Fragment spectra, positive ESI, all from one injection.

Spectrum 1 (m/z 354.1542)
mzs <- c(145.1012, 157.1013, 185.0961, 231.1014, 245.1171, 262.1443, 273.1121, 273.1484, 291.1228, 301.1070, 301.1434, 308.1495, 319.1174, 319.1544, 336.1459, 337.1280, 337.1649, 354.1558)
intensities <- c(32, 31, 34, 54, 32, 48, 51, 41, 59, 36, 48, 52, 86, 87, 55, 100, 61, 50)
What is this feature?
Ion formula C17H24NO7+; adduct and structure open. Observed at 294 s.
Peaks: 185.0961 = C13H13O+; 231.1014 = C14H15O3+; 245.1171 = C15H17O3+; 262.1443 = C15H20NO3+ (C2H4O4 lost); 273.1121 = C16H17O4+ (CH7NO3 lost); 291.1228 = C16H19O5+ (CH5NO2 lost); 301.1070 = C17H17O5+ (2 H2O + NH3 lost); 308.1495 = C16H22NO5+ (CH2O2 lost); 336.1459 = C17H22NO6+ (H2O lost); 354.1558 = precursor

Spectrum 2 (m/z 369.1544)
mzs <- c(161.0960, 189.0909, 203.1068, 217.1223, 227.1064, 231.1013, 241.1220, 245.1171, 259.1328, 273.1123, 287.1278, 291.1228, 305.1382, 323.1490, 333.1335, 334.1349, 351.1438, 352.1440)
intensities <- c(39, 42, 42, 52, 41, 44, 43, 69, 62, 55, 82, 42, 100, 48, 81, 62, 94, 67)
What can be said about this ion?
Likely formula C18H24O8 ([M+H]+, ion C18H25O8+). Observed at 294 s.
Peaks: 161.0960 = C11H13O+; 189.0909 = C12H13O2+; 203.1068 = C13H15O2+; 217.1223 = C14H17O2+; 227.1064 = C15H15O2+; 231.1013 = C14H15O3+; 241.1220 = C16H17O2+; 245.1171 = C15H17O3+; 259.1328 = C16H19O3+; 273.1123 = C16H17O4+ (C2H8O4 lost); 287.1278 = C17H19O4+ (CH6O4 lost); 291.1228 = C16H19O5+ (C2H6O3 lost); 323.1490 = C17H23O6+ (CH2O2 lost); 333.1335 = C18H21O6+ (2 H2O lost); 351.1438 = C18H23O7+ (H2O lost)

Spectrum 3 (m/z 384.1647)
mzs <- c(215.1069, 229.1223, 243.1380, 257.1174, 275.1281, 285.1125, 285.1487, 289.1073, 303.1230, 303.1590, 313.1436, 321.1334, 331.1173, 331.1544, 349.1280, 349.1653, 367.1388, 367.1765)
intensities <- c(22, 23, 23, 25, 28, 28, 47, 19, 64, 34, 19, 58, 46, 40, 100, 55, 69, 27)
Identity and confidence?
Likely formula C18H22O8 ([M+NH4]+, ion C18H26NO8+). Observed at 297 s.
Peaks: 215.1069 = C14H15O2+; 229.1223 = C15H17O2+; 243.1380 = C16H19O2+; 257.1174 = C16H17O3+; 275.1281 = C16H19O4+; 285.1125 = C17H17O4+ (CH9NO4 lost); 289.1073 = C16H17O5+ (C2H9NO3 lost); 303.1230 = C17H19O5+ (CH7NO3 lost); 321.1334 = C17H21O6+ (CH5NO2 lost); 367.1388 = C18H23O8+ (NH3 lost)

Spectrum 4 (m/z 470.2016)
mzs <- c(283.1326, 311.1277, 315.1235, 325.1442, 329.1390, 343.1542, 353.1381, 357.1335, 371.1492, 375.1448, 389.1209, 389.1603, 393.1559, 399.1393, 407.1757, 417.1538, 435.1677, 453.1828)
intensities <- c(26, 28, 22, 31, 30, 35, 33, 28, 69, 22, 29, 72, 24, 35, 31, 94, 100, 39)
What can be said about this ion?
Likely formula C22H28O10 ([M+NH4]+, ion C22H32NO10+). Observed at 298 s.

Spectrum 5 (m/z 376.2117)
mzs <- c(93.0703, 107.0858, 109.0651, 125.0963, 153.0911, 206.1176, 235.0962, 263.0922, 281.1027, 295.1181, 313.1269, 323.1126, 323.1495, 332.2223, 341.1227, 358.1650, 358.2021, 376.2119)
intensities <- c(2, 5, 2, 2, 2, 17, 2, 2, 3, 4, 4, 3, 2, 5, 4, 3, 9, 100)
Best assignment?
Likely formula C21H29NO5 ([M+H]+, ion C21H30NO5+). Observed at 301 s.
Peaks: 93.0703 = C7H9+; 107.0858 = C8H11+; 109.0651 = C7H9O+; 125.0963 = C8H13O+; 153.0911 = C9H13O2+; 206.1176 = C12H16NO2+; 263.0922 = C14H15O5+; 332.2223 = C20H30NO3+ (CO2 lost); 358.2021 = C21H28NO4+ (H2O lost); 376.2119 = precursor

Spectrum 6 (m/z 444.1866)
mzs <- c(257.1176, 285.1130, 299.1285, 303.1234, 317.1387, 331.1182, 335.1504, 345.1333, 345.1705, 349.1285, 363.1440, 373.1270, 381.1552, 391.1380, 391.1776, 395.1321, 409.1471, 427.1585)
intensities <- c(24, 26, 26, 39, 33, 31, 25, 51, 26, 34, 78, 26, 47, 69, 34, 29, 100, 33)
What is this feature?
Likely formula C20H26O10 ([M+NH4]+, ion C20H30NO10+). Observed at 310 s.
Peaks: 285.1130 = C17H17O4+; 299.1285 = C18H19O4+; 303.1234 = C17H19O5+; 317.1387 = C18H21O5+; 331.1182 = C18H19O6+; 335.1504 = C18H23O6+; 345.1333 = C19H21O6+ (CH9NO4 lost); 349.1285 = C18H21O7+ (C2H9NO3 lost); 363.1440 = C19H23O7+ (CH7NO3 lost); 381.1552 = C19H25O8+ (CH5NO2 lost)

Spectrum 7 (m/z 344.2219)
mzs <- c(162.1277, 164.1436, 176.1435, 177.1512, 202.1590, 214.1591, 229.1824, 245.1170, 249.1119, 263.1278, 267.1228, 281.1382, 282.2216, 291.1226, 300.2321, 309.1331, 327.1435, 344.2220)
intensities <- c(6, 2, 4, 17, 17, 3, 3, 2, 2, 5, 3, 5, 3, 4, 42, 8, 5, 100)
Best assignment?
Ion formula C21H30NO3+; adduct and structure open. Observed at 310 s.

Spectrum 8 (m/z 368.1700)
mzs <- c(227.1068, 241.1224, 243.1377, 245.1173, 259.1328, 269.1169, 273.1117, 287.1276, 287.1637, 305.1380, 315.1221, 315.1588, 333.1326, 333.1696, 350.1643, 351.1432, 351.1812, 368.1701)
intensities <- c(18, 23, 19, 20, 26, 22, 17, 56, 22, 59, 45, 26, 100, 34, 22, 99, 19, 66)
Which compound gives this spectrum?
Likely formula C18H22O7 ([M+NH4]+, ion C18H26NO7+). Observed at 313 s.

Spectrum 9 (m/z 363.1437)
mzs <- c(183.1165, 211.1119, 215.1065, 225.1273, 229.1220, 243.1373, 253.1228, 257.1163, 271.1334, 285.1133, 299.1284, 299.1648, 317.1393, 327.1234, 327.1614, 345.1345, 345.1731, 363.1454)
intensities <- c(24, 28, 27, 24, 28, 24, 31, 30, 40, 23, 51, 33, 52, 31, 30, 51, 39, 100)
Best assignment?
Likely formula C19H22O7 ([M+H]+, ion C19H23O7+). Observed at 313 s.
Peaks: 183.1165 = C14H15+; 211.1119 = C15H15O+; 215.1065 = C14H15O2+; 225.1273 = C16H17O+; 229.1220 = C15H17O2+; 253.1228 = C17H17O2+; 271.1334 = C17H19O3+ (C2H4O4 lost); 285.1133 = C17H17O4+ (C2H6O3 lost); 299.1284 = C18H19O4+ (CH2O2 + H2O lost); 317.1393 = C18H21O5+ (CH2O2 lost); 327.1234 = C19H19O5+ (2 H2O lost); 345.1345 = C19H21O6+ (H2O lost); 363.1454 = precursor

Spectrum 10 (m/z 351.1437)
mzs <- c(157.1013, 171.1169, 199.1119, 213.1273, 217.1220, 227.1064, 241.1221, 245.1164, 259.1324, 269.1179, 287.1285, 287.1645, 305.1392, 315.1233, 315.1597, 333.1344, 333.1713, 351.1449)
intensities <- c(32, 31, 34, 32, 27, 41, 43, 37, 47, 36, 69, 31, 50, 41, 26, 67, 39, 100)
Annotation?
Likely formula C18H22O7 ([M+H]+, ion C18H23O7+). Observed at 314 s.
Peaks: 171.1169 = C13H15+; 199.1119 = C14H15O+; 213.1273 = C15H17O+; 217.1220 = C14H17O2+; 227.1064 = C15H15O2+; 241.1221 = C16H17O2+; 269.1179 = C17H17O3+ (CH6O4 lost); 287.1285 = C17H19O4+ (CH2O2 + H2O lost); 305.1392 = C17H21O5+ (CH2O2 lost); 315.1233 = C18H19O5+ (2 H2O lost); 333.1344 = C18H21O6+ (H2O lost); 351.1449 = precursor

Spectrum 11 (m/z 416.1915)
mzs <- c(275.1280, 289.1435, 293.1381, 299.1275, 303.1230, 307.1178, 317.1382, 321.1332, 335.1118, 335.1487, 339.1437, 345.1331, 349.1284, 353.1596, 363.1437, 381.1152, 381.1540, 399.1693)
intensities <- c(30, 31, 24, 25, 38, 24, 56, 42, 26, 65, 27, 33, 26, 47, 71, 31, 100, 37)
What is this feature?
Likely formula C19H26O9 ([M+NH4]+, ion C19H30NO9+). Observed at 314 s.
Peaks: 275.1280 = C16H19O4+; 289.1435 = C17H21O4+; 303.1230 = C17H19O5+; 307.1178 = C16H19O6+; 321.1332 = C17H21O6+ (C2H9NO3 lost); 349.1284 = C18H21O7+ (CH9NO2 lost); 353.1596 = C18H25O7+ (CH5NO2 lost); 363.1437 = C19H23O7+ (2 H2O + NH3 lost)

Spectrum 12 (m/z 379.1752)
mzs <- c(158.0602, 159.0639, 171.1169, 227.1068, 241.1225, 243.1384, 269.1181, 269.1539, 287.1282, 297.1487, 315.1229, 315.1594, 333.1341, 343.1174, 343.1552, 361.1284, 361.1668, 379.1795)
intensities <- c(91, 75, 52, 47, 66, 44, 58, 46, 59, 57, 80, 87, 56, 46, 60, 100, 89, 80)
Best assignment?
Likely formula C20H26O7 ([M+H]+, ion C20H27O7+). Observed at 315 s.
Peaks: 171.1169 = C13H15+; 227.1068 = C15H15O2+; 241.1225 = C16H17O2+; 243.1384 = C16H19O2+; 269.1181 = C17H17O3+; 269.1539 = C18H21O2+; 287.1282 = C17H19O4+ (C3H8O3 lost); 297.1487 = C19H21O3+ (CH6O4 lost); 315.1229 = C18H19O5+ (C2H8O2 lost); 315.1594 = C19H23O4+ (CH2O2 + H2O lost); 333.1341 = C18H21O6+ (C2H6O lost); 343.1552 = C20H23O5+ (2 H2O lost); 379.1795 = precursor

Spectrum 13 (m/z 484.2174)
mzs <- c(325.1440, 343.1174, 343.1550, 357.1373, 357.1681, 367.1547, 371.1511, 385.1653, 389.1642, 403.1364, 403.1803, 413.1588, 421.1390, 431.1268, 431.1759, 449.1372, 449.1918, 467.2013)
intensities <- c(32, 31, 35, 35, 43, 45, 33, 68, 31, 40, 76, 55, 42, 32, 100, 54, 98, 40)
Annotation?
Ion formula C23H34NO10+; adduct and structure open. A better scan would help confirm this. Observed at 316 s.

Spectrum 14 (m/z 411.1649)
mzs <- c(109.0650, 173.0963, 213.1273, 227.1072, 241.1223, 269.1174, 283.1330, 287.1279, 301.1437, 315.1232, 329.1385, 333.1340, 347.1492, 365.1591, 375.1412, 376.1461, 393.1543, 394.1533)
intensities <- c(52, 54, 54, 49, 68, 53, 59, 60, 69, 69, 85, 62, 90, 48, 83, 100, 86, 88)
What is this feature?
Likely formula C20H26O9 ([M+H]+, ion C20H27O9+). Observed at 316 s.
Peaks: 109.0650 = C7H9O+; 213.1273 = C15H17O+; 227.1072 = C15H15O2+; 241.1223 = C16H17O2+; 269.1174 = C17H17O3+; 283.1330 = C18H19O3+; 287.1279 = C17H19O4+; 301.1437 = C18H21O4+; 315.1232 = C18H19O5+ (C2H8O4 lost); 329.1385 = C19H21O5+ (CH6O4 lost); 333.1340 = C18H21O6+ (C2H6O3 lost); 347.1492 = C19H23O6+ (CH2O2 + H2O lost); 393.1543 = C20H25O8+ (H2O lost)

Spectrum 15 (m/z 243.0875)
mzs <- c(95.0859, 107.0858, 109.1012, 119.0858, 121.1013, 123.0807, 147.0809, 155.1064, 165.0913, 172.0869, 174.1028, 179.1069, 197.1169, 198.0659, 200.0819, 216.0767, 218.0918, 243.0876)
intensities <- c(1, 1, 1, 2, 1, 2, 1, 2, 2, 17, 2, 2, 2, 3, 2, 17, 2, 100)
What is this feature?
[M+H]+ of C12H10N4O2, probably lumichrome, Cc1cc2nc3[nH]c(=O)[nH]c(=O)c3nc2cc1C. Class: Pteridines and derivatives. Observed at 317 s.
Structure candidates for C12H10N4O2 [M+H]+, most likely first: lumichrome, Cc1cc2nc3[nH]c(=O)[nH]c(=O)c3nc2cc1C: 0.75; 8,9-dimethyl-1H-pyrimido[5,4-c]cinnoline-2,4-dione, Cc1cc2nnc3c(=O)[nH]c(=O)[nH]c3c2cc1C: 0.05; other: 0.20
Peaks: 119.0858 = C9H11+; 147.0809 = C10H11O+ (C2N4O lost); 172.0869 = C10H10N3+ (C2HNO2 lost); 198.0659 = C11H8N3O+ (CH3NO lost); 200.0819 = C11H10N3O+ (HNCO lost); 216.0767 = C11H10N3O2+ (HCN lost); 243.0876 = precursor

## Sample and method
Acquired on: Q Exactive
Study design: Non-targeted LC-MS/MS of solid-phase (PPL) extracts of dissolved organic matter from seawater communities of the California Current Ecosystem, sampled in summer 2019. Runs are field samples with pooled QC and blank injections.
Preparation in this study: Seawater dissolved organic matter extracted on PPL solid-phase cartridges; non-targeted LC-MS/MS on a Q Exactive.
Run type: pooled QC
Title: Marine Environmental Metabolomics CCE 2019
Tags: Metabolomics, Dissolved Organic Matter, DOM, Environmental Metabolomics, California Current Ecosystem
